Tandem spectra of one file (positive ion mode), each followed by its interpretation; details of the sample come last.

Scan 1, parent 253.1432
81.071(0.61) = C6H9+|83.086(0.34) = C6H11+|85.065(0.20) = C5H9O+|91.055(0.20) = C7H7+|93.070(0.26) = C7H9+|95.086(0.78) = C7H11+|97.102(0.25) = C7H13+|107.086(0.26) = C8H11+|109.102(0.68) = C8H13+|119.086(0.24) = C9H11+|121.101(0.27) = C9H13+|123.081(0.23) = C8H11O+|123.117(0.35) = C9H15+|133.101(0.41) = C10H13+|137.060(0.34) = C8H9O2+|137.096(0.23) = C9H13O+|137.133(0.21) = C10H17+|147.117(0.23) = C11H15+|161.133(0.20) = C12H17+ (loss of C2H4O4)|165.055(0.29) = C9H9O3+ (loss of C5H12O)|193.102(0.27)|193.123(0.64) = C12H17O2+ (loss of C2H4O2)|193.158(0.29)|194.073(0.62)|197.081(0.33) = C10H13O4+ (loss of C4H8)|197.117(0.26) = C11H17O3+ (loss of C3H4O)|211.113(0.23)|217.195(0.27)|221.096(1.00)|221.118(0.69) = C13H17O3+ (loss of CH4O)|221.153(0.21)|222.105(0.24)|223.112(0.46)|235.149(0.22)|235.166(0.26)|235.206(0.38)
Best ion formula, uncertain: C14H21O4+. Estimated probability 0.84. Elutes at 617 s.

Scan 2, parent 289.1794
81.070(0.18) = C6H9+|95.086(0.18) = C7H11+|105.070(0.16) = C8H9+|107.086(0.16) = C8H11+|109.102(0.13) = C8H13+|119.085(0.17) = C9H11+|121.101(0.17) = C9H13+|131.086(0.12) = C10H11+|133.101(0.14) = C10H13+|145.101(0.20) = C11H13+|147.081(0.14) = C10H11O+|147.117(0.14) = C11H15+|149.097(0.13) = C10H13O+|157.101(0.13) = C12H13+|159.117(0.23) = C12H15+|171.117(0.15) = C13H15+|173.096(0.15)|173.133(0.27) = C13H17+|175.112(0.21) = C12H15O+|183.117(0.13) = C14H15+|187.112(0.18) = C13H15O+|187.149(0.12) = C14H19+|189.128(0.15) = C13H17O+|191.108(0.14) = C12H15O2+ (loss of C6H10O)|197.133(0.12) = C15H17+ (loss of C3H8O3)|201.127(0.17) = C14H17O+ (loss of C4H8O2)|213.128(0.13) = C15H17O+ (loss of C3H8O2)|215.143(0.16) = C15H19O+ (loss of C3H6O2)|229.124(0.16) = C15H17O2+ (loss of C3H8O)|229.159(0.34) = C16H21O+ (loss of C2H4O2)|231.138(0.14) = C15H19O2+ (loss of C3H6O)|243.175(0.13) = C17H23O+ (loss of CH2O2)|257.154(0.12) = C17H21O2+ (loss of CH4O)|271.170(0.64) = C18H23O2+ (loss of H2O)|271.206(1.00)|289.180(0.87) = C18H25O3+ (precursor)
Composition C18H25O3+; not identified further. Estimated probability 0.97. Elutes at 618 s.

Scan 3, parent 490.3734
81.070(0.02)|83.086(0.01)|86.097(0.03)|91.055(0.01)|93.070(0.01)|95.050(0.01)|95.086(0.03)|104.107(0.87) = C5H14NO+|107.086(0.01)|109.102(0.02)|119.086(0.01)|121.101(0.02)|123.081(0.01)|123.117(0.01)|131.086(0.01)|132.102(0.18) = C6H14NO2+|133.102(0.01)|157.102(0.01)|159.117(0.01)|161.133(0.01)|327.254(0.01)|383.098(0.01)|403.123(0.01)|421.135(0.02)|423.252(0.01)|426.140(0.09)|444.155(0.01)|455.279(0.01)|490.374(1.00) = C26H52NO7+ (precursor)
[M+H]+ of C26H51NO7; probably LDGCC 16:0, CCCCCCCCCCCCCCCC(=O)OCC(O)COC(OCC[N+](C)(C)C)C(=O)[O-] or a near isomer. Estimated probability 0.81. Elutes at 619 s.
Chance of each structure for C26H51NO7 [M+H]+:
LDGCC 16:0, CCCCCCCCCCCCCCCC(=O)OCC(O)COC(OCC[N+](C)(C)C)C(=O)[O-] (0.81)
not listed (0.19)

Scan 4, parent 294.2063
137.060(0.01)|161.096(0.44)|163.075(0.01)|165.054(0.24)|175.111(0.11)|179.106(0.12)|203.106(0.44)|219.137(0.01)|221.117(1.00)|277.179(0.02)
Composition C17H28NO3+; not identified further. A better scan would help confirm this. Elutes at 620 s.

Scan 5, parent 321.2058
81.071(0.19) = C6H9+|91.055(0.12) = C7H7+|93.070(0.22) = C7H9+|95.050(0.16) = C6H7O+|95.086(0.39) = C7H11+|105.070(0.27) = C8H9+|107.086(0.33) = C8H11+|109.102(0.24) = C8H13+|115.039(0.19) = C5H7O3+|119.086(0.52) = C9H11+|121.101(0.27) = C9H13+|123.081(0.12) = C8H11O+|123.117(0.17) = C9H15+|131.086(0.14) = C10H11+|133.101(0.40) = C10H13+|135.081(0.14) = C9H11O+|135.117(0.23) = C10H15+|143.086(0.12) = C11H11+|145.101(0.15) = C11H13+|147.117(0.21) = C11H15+|157.102(0.11) = C12H13+|159.117(0.17) = C12H15+|161.133(0.14) = C12H17+|171.117(0.11) = C13H15+|173.097(0.17)|173.133(0.21) = C13H17+|175.148(0.64) = C13H19+|187.112(0.14) = C13H15O+|187.148(0.14) = C14H19+|203.143(0.11) = C14H19O+|229.158(0.11)|289.179(1.00)|303.160(0.14)|303.195(0.16)|303.232(0.31)|321.205(0.48) = C19H29O4+ (precursor)
C19H29O4+; most likely C19H28O4 as [M+H]+. No structure assigned. Estimated probability 0.83. Elutes at 621 s.

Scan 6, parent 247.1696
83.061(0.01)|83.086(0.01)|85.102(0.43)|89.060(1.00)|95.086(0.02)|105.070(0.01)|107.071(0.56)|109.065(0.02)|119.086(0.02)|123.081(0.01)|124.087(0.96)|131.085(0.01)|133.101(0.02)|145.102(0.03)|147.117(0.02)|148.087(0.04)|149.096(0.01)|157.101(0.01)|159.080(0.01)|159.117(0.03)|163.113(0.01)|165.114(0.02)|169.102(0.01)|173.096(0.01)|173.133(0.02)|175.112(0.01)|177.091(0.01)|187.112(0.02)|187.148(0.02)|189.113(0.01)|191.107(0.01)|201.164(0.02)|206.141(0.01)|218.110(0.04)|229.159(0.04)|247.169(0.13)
Composition C16H23O2+; not identified further. Elutes at 621 s.

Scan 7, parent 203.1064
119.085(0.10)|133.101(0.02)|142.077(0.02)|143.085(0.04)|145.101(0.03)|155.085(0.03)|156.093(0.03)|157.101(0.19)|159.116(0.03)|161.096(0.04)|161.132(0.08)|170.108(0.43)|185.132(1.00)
Composition C13H15O2+; not identified further. A better scan would help confirm this. Elutes at 621 s.

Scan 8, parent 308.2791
81.071(0.02)|83.086(0.02)|85.102(0.24) = C6H13+|87.044(0.01)|89.060(1.00)|95.086(0.01)|99.117(0.01)|105.070(0.01)|107.071(0.06) = C4H11O3+|123.080(0.01)|133.086(0.26)|147.117(0.01)|151.097(0.81) = C6H15O4+|189.128(0.01)|229.217(0.02)|290.220(0.03)|291.253(0.24) = C16H35O4+ (loss of NH3)
Tentatively 2-[2-(2-decoxyethoxy)ethoxy]ethanol, CCCCCCCCCCOCCOCCOCCO or a related isomer (C16H34O4, [M+NH4]+). Estimated probability 0.56. Elutes at 622 s.
Chance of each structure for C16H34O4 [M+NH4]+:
2-[2-(2-decoxyethoxy)ethoxy]ethanol, CCCCCCCCCCOCCOCCOCCO (0.56)
2-[2-[2-(8-methylnonoxy)ethoxy]ethoxy]ethanol, CC(C)CCCCCCCOCCOCCOCCO (0.11)
not listed (0.33)

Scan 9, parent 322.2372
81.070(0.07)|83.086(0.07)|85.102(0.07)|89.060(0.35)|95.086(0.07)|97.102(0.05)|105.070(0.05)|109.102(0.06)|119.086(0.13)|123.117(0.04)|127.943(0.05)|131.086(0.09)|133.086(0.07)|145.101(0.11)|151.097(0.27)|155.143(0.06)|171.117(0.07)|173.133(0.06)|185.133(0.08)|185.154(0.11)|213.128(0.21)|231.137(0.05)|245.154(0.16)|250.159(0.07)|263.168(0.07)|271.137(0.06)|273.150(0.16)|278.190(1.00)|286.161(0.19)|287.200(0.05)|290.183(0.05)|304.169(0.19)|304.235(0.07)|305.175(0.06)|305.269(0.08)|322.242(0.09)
C19H32NO3+; most likely C19H28O3 as [M+NH4]+. No structure assigned. Elutes at 622 s.

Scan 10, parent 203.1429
119.086(0.03) = C9H11+ (loss of C5H8O)|133.101(0.01)|142.078(0.01)|143.085(0.01) = C11H11+ (loss of C3H8O)|145.101(0.01)|155.085(0.01) = C12H11+ (loss of C2H8O)|156.093(0.01)|157.101(0.06) = C12H13+ (loss of C2H6O)|159.117(0.01)|161.096(0.01) = C11H13O+ (loss of C3H6)|161.132(0.02) = C12H17+ (loss of C2H2O)|170.109(0.14) = C13H14+•|185.133(0.30) = C14H17+ (loss of H2O)|203.143(1.00) = C14H19O+ (precursor)
C14H19O+; most likely C14H18O as [M+H]+. No structure assigned. Estimated probability 0.72. Elutes at 622 s.

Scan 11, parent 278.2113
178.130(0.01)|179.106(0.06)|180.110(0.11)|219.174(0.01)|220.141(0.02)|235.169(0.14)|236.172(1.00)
Best ion formula, uncertain: C17H28NO2+. A better scan would help confirm this. Much of the strong signal is not assigned to this ion. Elutes at 624 s.

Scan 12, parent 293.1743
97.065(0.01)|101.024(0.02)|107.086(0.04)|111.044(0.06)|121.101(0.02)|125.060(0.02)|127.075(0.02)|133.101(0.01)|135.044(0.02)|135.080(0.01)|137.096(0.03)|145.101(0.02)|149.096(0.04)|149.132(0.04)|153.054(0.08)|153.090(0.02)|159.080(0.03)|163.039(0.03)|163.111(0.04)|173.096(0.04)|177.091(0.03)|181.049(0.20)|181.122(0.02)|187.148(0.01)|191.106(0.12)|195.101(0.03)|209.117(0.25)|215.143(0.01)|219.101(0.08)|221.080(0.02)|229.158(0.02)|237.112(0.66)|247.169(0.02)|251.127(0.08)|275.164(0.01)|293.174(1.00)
C17H25O4+; most likely C17H24O4 as [M+H]+. No structure assigned. Elutes at 625 s.

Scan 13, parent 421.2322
81.071(0.09) = C6H9+|83.086(0.08) = C6H11+|93.070(0.10) = C7H9+|95.086(0.12) = C7H11+|97.066(0.07) = C6H9O+|105.070(0.09) = C8H9+|107.086(0.10) = C8H11+|109.065(0.09) = C7H9O+|109.101(0.07) = C8H13+|119.086(0.09) = C9H11+|121.065(0.07) = C8H9O+|121.101(0.13) = C9H13+|123.081(0.09) = C8H11O+|123.117(0.08) = C9H15+|125.097(0.05) = C8H13O+|133.101(0.10) = C10H13+|135.117(0.08) = C10H15+|146.982(0.28) = C2H5NaO4P+|147.118(0.05) = C11H15+|149.097(0.07) = C10H13O+|157.102(0.07) = C12H13+|159.117(0.10) = C12H15+|161.096(0.07) = C11H13O+|171.117(0.05) = C13H15+|173.096(0.06)|177.091(0.06) = C11H13O2+|185.097(0.06) = C13H13O+|191.143(0.05) = C13H19O+|203.045(0.06) = C6H13NaO4P+|221.055(0.14) = C6H15NaO5P+|243.140(0.05)|245.986(0.05)|279.141(0.05)|305.877(0.05)|321.145(0.34) = C12H27NaO6P+|421.234(1.00) = C18H39NaO7P+ (precursor)
[M+Na]+ of C18H39O7P; best candidate, uncertain: Tri(butoxyethyl)phosphate, CCCCOCCOP(=O)(OCCOCCCC)OCCOCCCC. Estimated probability 0.62. Elutes at 625 s.
Chance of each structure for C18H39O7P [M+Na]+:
Tri(butoxyethyl)phosphate, CCCCOCCOP(=O)(OCCOCCCC)OCCOCCCC (0.62)
not listed (0.38)

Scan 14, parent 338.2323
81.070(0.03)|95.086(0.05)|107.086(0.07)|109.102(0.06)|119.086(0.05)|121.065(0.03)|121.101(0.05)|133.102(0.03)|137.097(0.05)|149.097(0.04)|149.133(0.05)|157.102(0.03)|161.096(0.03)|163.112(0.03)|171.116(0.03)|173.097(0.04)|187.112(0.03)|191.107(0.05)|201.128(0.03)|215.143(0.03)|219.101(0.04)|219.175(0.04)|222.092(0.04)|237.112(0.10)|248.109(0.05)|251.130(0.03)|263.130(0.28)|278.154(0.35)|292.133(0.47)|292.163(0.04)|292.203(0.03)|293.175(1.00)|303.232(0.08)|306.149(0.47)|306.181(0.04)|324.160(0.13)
C19H32NO4+; most likely C19H28O4 as [M+NH4]+. No structure assigned. Elutes at 626 s.

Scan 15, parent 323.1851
81.070(0.03)|87.045(0.16) = C4H7O2+|93.070(0.04)|95.086(0.08) = C7H11+|97.065(0.03)|105.070(0.03)|107.086(0.04) = C8H11+|109.102(0.05) = C8H13+|115.039(1.00) = C5H7O3+|119.086(0.04)|121.101(0.09) = C9H13+|123.117(0.04)|133.101(0.10) = C10H13+|135.080(0.03)|135.117(0.04) = C10H15+|145.101(0.04) = C11H13+|151.112(0.05) = C10H15O+|153.091(0.06) = C9H13O2+|157.102(0.03)|161.096(0.03)|161.133(0.03)|163.112(0.03)|163.148(0.02)|165.091(0.05) = C10H13O2+|175.148(0.03)|181.041(0.02)|184.096(0.03)|203.143(0.04)|209.154(0.23) = C13H21O2+|231.139(0.03)|249.149(0.34) = C15H21O3+ (loss of C3H6O2)|267.178(0.04)|279.194(0.07)|287.164(0.03)|291.160(0.29) = C17H23O4+ (loss of CH4O)|305.247(0.04)
C18H27O5+; most likely C18H26O5 as [M+H]+. No structure assigned. Estimated probability 0.84. Elutes at 627 s.

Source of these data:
Source given for the study: environmental samples
MS platform: Q Exactive
Preparation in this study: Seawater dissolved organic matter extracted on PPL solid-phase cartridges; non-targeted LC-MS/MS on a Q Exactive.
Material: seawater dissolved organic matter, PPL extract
Extract: PPL solid-phase extraction
Setting: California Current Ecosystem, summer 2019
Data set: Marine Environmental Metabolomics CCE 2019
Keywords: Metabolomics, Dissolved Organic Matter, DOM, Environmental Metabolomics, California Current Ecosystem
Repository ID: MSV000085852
